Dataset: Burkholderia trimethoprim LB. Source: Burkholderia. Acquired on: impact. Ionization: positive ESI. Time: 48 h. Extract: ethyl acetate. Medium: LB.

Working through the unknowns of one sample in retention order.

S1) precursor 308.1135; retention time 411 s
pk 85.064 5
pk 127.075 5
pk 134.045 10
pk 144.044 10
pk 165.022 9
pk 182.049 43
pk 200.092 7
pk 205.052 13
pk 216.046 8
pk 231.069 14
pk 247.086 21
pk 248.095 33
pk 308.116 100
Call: C13H18N5O2S+; most likely C13H17N5O2S as [M+H]+. No structure assigned.
Possible structures for C13H17N5O2S [M+H]+ (probability): 17% CSc1nc(NCC=C(C)COC(C)=O)c2[nH]cnc2n1 (in silico) | 83% other
Annotated peaks: 308.116 = precursor | 248.095 = C11H14N5S+ (C2H4O2 lost) | 231.069 = C11H11N4S+ (C2H7NO2 lost) | 205.052 = C9H9N4S+ | 200.092 = C10H10N5+ | 182.049 = C6H8N5S+ | 165.022 = C6H5N4S+ | 144.044 = C9H6NO+ | 134.045 = C5H4N5+ | 127.075 = C7H11O2+ | 85.064 = C5H9O+

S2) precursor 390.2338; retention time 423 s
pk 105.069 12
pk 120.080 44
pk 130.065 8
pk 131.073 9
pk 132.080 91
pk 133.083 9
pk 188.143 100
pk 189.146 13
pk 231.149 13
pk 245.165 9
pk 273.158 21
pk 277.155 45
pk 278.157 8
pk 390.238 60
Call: Tentative composition C21H32N3O4+.
Annotated peaks: 390.238 = precursor | 277.155 = C15H21N2O3+ | 273.158 = C16H21N2O2+ | 245.165 = C15H21N2O+ | 231.149 = C14H19N2O+ | 188.143 = C13H18N+ | 132.080 = C9H10N+ | 130.065 = C9H8N+ | 120.080 = C8H10N+ | 105.069 = C8H9+

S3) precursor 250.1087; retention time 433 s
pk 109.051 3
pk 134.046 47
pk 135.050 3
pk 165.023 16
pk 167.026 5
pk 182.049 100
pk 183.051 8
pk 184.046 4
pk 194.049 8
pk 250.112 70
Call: Candidate ion formulas, none certain: C10H20NO4S+ 0.09.

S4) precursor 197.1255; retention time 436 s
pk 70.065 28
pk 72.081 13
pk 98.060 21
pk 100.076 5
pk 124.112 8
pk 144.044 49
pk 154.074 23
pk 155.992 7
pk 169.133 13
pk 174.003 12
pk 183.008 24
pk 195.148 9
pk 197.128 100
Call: Fragments with one fitting formula: 124.112 C8H14N+, 72.081 C4H10N+, 70.065 C4H8N+.

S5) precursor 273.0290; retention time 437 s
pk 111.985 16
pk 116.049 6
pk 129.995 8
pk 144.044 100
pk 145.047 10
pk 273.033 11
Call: Candidate ion formulas, none certain: C8H9N4O5S+ 0.48.

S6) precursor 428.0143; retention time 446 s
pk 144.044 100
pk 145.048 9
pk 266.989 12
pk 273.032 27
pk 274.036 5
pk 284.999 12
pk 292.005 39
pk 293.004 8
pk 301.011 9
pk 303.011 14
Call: Candidate ion formulas, none certain: C18H12ClNNaO8+ 0.14.

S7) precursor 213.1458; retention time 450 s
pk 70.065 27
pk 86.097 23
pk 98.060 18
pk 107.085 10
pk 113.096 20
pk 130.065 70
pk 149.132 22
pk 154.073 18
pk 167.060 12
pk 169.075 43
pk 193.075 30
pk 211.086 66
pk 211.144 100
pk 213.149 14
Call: Neutral losses: C3H9N to 154.073.

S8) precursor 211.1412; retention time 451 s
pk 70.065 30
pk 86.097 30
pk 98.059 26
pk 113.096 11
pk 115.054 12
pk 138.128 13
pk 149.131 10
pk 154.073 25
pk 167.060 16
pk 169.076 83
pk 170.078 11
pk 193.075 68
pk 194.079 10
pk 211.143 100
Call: Fragments with one fitting formula: 86.097 C5H12N+, 70.065 C4H8N+.
